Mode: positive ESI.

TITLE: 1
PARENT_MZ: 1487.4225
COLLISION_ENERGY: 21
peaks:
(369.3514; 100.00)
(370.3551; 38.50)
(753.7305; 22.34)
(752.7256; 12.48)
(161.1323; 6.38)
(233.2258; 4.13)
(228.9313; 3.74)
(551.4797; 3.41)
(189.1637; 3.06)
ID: A weak lead: CE 24:1, C51H90O2, [2M+NH4]+. Another ion of the same compound would help confirm this. Estimated probability 0.52. RT = 13.7 min.
Peak formulas, by exact mass: 369.3514 C27H45+; 233.2258 C17H29+; 161.1323 C12H17+

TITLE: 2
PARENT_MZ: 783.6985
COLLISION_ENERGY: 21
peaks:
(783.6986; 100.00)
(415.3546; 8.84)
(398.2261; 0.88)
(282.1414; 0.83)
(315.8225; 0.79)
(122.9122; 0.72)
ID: A weak lead: CE 26:2, C53H92O2, [M+Na]+. Another ion of the same compound would help confirm this. Estimated probability 0.55. RT = 13.8 min.
Peak formulas, by exact mass: 783.6986 C53H92NaO2+ precursor; 415.3546 C26H48NaO2+

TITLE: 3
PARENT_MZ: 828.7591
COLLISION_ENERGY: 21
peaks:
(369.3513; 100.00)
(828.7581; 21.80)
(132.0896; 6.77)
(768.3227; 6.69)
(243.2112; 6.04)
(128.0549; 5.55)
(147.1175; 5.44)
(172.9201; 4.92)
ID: A weak lead: CE 30:5, C57H94O2, [M+NH4]+. Estimated probability 0.70. RT = 13.7 min.
Peak formulas, by exact mass: 828.7581 C57H98NO2+ precursor; 369.3513 C27H45+; 243.2112 C18H27+; 147.1175 C11H15+

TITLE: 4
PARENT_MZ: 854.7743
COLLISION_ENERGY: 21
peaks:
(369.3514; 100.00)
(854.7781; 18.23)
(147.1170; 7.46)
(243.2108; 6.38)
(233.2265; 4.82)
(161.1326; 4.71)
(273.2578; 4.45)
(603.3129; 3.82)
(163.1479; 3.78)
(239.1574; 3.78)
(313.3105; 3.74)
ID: A weak lead: CE 32:6, C59H96O2, [M+NH4]+. Estimated probability 0.60. RT = 13.8 min.
Peak formulas, by exact mass: 854.7781 C59H100NO2+ precursor; 369.3514 C27H45+; 273.2578 C20H33+; 243.2108 C18H27+; 233.2265 C17H29+; 161.1326 C12H17+; 147.1170 C11H15+

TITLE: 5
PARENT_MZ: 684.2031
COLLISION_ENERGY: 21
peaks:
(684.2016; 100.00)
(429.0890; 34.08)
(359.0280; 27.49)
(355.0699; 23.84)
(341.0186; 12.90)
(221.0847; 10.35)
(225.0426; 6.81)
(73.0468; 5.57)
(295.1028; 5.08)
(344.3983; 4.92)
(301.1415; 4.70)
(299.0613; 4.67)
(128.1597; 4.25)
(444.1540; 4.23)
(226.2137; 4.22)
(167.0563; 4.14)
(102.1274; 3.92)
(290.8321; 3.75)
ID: Reads as siloxane background ion. Estimated probability 0.95. RT = 13.8 min

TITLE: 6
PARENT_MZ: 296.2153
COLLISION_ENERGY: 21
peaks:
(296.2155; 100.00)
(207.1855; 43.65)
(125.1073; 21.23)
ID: Formula candidates: C16H30N3S+, score 0.74. The first would be C16H29N3S as [M+H]+. Under C16H30N3S+: fragment formulas: 207.1855 C13H23N2+, 125.1073 C7H13N2+. RT = 13.7 min

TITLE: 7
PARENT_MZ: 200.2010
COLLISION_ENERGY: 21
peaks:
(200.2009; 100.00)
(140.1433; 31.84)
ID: Ion C12H26NO+, likely [M+H]+ of C12H25NO; structure open. Estimated probability 0.76. RT = 13.7 min.
Peak formulas, by exact mass: 200.2009 C12H26NO+ precursor; 140.1433 C9H18N+ (C3H8O lost)

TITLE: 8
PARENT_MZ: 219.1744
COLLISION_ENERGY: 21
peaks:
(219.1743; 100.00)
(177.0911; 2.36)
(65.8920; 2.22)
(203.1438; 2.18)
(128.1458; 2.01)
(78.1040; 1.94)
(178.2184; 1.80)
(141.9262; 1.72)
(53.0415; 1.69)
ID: Ion formula probably C15H23O+. A better scan would help confirm this. RT = 13.8 min

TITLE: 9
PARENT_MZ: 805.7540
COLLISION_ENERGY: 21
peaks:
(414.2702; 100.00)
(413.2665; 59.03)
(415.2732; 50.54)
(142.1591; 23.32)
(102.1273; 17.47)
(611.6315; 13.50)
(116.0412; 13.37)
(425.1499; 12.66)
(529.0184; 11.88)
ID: Unassigned. RT = 13.8 min

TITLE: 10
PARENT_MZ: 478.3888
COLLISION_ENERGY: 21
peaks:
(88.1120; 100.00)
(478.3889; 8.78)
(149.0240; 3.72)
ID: Ion formula probably C29H52NO4+. Estimated probability 0.74. RT = 13.8 min.
Peak formulas, by exact mass: 478.3889 C29H52NO4+ precursor; 88.1120 C5H14N+

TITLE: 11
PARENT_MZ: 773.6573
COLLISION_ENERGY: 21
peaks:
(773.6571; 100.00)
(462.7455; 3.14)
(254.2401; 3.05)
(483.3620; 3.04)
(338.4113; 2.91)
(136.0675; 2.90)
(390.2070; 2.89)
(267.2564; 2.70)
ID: Ion formula C51H90KO2+; adduct and structure open. Another ion of the same compound would help confirm this. RT = 13.7 min

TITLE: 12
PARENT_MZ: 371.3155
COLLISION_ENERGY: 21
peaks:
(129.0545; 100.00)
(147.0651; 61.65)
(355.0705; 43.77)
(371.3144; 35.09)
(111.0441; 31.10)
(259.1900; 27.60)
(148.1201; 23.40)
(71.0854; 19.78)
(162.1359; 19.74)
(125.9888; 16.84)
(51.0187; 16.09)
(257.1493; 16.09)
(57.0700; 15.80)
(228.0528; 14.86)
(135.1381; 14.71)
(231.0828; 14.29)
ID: Likely Di(2-ethylhexyl) adipate, CCCCC(CC)COC(=O)CCCCC(=O)OCC(CC)CCCC (C22H42O4, [M+H]+). Class: Fatty Acyls. A better scan would help confirm this. Estimated probability 0.70. RT = 13.7 min.
Possible structures for C22H42O4 [M+H]+ (probability): 0.70 Di(2-ethylhexyl) adipate, CCCCC(CC)COC(=O)CCCCC(=O)OCC(CC)CCCC; 0.06 Dioctyl adipate, CCCCCCCCOC(=O)CCCCC(=O)OCCCCCCCC; 0.24 not listed
Peak formulas, by exact mass: 371.3144 C22H43O4+ precursor; 259.1900 C14H27O4+ (*OC(=O)CCCCC(=O)OCC(CC)CCCC); 147.0651 C6H11O4+; 129.0545 C6H9O3+; 111.0441 C6H7O2+; 71.0854 C5H11+; 57.0700 C4H9+ (*CCCC)

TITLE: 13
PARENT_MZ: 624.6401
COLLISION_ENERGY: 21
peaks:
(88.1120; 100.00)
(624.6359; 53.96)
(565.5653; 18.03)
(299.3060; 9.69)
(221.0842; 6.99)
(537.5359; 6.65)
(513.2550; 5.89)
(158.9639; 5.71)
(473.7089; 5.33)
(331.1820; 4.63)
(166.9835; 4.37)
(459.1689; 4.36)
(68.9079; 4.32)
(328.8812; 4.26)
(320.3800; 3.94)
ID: Formula candidates: C39H82N3O2+, score 0.24. Losses from the precursor: C3H9N to 565.5653. RT = 13.7 min

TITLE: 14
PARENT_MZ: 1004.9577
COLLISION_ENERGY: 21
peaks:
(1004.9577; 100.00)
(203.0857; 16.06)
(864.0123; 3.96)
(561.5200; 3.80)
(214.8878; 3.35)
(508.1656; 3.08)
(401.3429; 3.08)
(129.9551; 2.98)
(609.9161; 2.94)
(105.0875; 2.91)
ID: Ion formula probably C64H126NO6+. A better scan would help confirm this. RT = 13.8 min

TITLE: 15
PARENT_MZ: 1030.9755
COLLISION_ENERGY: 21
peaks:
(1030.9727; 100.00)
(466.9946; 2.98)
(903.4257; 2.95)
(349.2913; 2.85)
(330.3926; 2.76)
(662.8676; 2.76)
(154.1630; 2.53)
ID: Ion formula probably C66H128NO6+. A better scan would help confirm this. RT = 13.8 min

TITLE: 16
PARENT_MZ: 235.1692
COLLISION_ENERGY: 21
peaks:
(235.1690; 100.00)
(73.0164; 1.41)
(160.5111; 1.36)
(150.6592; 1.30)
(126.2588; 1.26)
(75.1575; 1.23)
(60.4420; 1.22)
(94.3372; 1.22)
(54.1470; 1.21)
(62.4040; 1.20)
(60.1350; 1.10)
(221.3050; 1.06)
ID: Ion formula probably C15H23O2+. A better scan would help confirm this. RT = 13.8 min

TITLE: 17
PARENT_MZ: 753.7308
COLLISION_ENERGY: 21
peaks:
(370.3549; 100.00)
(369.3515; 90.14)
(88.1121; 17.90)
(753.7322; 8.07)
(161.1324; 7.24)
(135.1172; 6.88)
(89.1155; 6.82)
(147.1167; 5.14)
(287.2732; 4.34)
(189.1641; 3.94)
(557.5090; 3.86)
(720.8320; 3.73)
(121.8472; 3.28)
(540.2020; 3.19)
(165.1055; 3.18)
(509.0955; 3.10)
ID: Ion formula C51H94NO2+; adduct and structure open. What was isolated is the M+1 isotope of that ion. Estimated probability 0.95. RT = 13.7 min

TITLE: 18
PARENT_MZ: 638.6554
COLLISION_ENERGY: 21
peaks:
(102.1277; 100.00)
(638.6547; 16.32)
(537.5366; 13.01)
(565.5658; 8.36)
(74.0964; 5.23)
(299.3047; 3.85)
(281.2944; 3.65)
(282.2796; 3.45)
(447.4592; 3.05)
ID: Formula candidates: C40H84N3O2+, score 0.55. Under C40H84N3O2+: fragments: 565.5658 C36H73N2O2+, 537.5366 C34H69N2O2+, 102.1277 C6H16N+, 74.0964 C4H12N+. RT = 13.7 min

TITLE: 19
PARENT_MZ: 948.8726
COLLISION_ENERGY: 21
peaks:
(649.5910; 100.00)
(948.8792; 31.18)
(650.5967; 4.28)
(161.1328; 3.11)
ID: Ion formula probably C63H114NO4+. Estimated probability 0.66. RT = 13.7 min.
Possible structures for C63H110O4 [M+NH4]+ (probability): 0.07 CCCCCCCCC=CCCCCCCCC(=O)OCC(C)CCCC(C)C1CCC2C3CC=C4CC(OC(=O)CCCCCCCC=CCCCCCCCC)CCC4(C)C3CCC12C (in silico); 0.03 CCCCCCCCC=CCCCCCCCC(=O)OC1CCC2(C)C(=CCC3C2CCC2(C)C(C(C)CCC(OC(=O)CCCCCCCC=CCCCCCCCC)C(C)C)CCC32)C1 (in silico); 0.90 not listed
Peak formulas, by exact mass: 948.8792 C63H114NO4+ precursor; 649.5910 C45H77O2+

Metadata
Sample origin: Homo sapiens; human cytomegalovirus
Mass spectrometer: Thermo Orbitrap Exploris 240
Study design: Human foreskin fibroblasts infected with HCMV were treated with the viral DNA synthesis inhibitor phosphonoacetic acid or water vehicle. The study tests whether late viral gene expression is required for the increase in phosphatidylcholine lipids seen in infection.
Treatment: HCMV infection with vehicle (water)
Method: positive mode, reversed phase C18
Strain: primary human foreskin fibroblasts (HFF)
Material: cultured primary fibroblast cells
Time: 72 hours post infection
Data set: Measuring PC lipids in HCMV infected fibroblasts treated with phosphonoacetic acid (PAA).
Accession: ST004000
